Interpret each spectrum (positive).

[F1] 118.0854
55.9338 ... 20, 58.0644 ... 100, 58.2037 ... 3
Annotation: The ion is C5H12NO2+. Class: Carboxylic acids and derivatives. RT = 0.2 min.
Annotated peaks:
  58.0644: C3H8N+ loss of C2H4O2

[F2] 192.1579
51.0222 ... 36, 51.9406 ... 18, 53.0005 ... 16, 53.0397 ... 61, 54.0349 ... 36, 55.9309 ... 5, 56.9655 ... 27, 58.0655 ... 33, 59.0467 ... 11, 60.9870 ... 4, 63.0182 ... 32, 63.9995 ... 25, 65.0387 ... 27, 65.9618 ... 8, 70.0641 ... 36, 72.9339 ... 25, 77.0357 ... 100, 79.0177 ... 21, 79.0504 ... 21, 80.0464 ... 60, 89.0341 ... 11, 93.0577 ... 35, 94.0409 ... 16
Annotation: Tentative composition C9H22NO3+. This scan alone may not settle the call. RT = 0.5 min

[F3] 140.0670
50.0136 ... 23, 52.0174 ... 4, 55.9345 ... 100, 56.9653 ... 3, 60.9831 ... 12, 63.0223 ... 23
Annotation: The ion is C5H11NNaO2+. This ion alone may not settle the call. Some main peaks are unassigned, so the spectrum may be mixed. RT = 0.5 min

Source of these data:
Species: Antarctic bacteria
Acquired on: Agilent QTOF
Study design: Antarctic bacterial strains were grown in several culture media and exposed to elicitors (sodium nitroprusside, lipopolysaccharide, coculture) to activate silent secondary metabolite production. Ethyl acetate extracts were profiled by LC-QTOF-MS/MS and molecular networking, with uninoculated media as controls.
Sample metadata: treatment: sodium nitroprusside (SNP); medium: CGA
Study: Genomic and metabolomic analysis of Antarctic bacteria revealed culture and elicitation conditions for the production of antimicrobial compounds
